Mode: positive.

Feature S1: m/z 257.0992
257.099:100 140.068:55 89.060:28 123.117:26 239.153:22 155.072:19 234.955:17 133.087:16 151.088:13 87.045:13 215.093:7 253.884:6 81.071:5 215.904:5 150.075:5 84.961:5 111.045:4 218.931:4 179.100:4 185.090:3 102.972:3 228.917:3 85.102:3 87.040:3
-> The ion is C10H18NaO6+. Another ion of the same compound would help confirm this. Eluted at 1.0 min.

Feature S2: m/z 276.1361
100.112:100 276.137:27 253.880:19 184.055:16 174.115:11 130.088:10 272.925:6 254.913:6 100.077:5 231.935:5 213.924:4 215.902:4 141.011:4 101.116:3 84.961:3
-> By mass alone: 100.112 C6H14N+. Tentative formulas, best first: C12H23NO4P+ (score 0.26, explains 44%); C11H22N3O3S+ (score 0.13, explains 59%). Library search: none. Eluted at 0.9 min.

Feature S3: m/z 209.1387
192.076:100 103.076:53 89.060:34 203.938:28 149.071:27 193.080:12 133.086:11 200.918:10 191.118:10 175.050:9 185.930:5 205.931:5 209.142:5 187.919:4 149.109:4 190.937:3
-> The ion is C9H21O5+. Much of the strong signal is not assigned to this ion. Eluted at 1.0 min.

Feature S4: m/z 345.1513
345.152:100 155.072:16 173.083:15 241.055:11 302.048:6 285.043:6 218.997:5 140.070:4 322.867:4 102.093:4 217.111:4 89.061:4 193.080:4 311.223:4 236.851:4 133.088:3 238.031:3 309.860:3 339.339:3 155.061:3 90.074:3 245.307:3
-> The ion is C14H26NaO8+. Another ion of the same compound would help confirm this. Eluted at 0.9 min.

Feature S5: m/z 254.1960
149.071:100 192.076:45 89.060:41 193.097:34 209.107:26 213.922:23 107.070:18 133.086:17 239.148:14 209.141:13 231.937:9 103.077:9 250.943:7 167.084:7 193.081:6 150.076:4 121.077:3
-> Tentative composition C11H28NO5+. A better scan would help confirm this. Much of the strong signal is not assigned to this ion. Eluted at 1.0 min.

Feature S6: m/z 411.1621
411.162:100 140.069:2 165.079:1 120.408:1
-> The ion is C18H28NaO9+. Another ion of the same compound would help confirm this. Eluted at 1.0 min.

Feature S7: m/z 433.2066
155.070:100 433.206:37[C20H33O10+ (precursor)] 173.081:22 217.107:15[C10H17O5+] 111.044:14[C6H7O2+] 156.074:10 389.180:9[C18H29O9+] 83.050:7[C5H7O+] 129.055:6[C6H9O3+] 127.075:4[C7H11O2+]
-> Tentatively 1,4,7,14,17,20-hexaoxacyclohexacosane-8,13,21,26-tetrone, O=C1CCCCC(=O)OCCOCCOC(=O)CCCCC(=O)OCCOCCO1 (C20H32O10, [M+H]+). Class: Carboxylic acids and derivatives. Confidence 0.67. Eluted at 1.0 min.
Chance of each structure for C20H32O10 [M+H]+: 1,4,7,14,17,20-hexaoxacyclohexacosane-8,13,21,26-tetrone, O=C1CCCCC(=O)OCCOCCOC(=O)CCCCC(=O)OCCOCCO1 (0.67); not listed (0.33)

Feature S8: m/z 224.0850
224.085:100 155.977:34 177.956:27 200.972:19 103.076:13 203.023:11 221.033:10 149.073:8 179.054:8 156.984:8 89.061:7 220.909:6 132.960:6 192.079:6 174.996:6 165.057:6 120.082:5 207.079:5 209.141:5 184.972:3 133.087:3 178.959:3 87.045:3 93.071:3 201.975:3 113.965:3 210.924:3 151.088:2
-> Probably not a sample metabolite as such: calcium adduct ion, CaC8H21O2Cl+. Confidence 0.57. Eluted at 1.0 min.

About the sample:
Sample origin: Homo sapiens
Acquired on: Q Exactive
Study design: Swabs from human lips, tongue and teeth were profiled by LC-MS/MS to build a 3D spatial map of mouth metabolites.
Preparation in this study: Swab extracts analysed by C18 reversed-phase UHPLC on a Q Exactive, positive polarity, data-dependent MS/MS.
Method: C18 RP-UHPLC, Q Exactive, positive mode
Material: mouth swab
Study: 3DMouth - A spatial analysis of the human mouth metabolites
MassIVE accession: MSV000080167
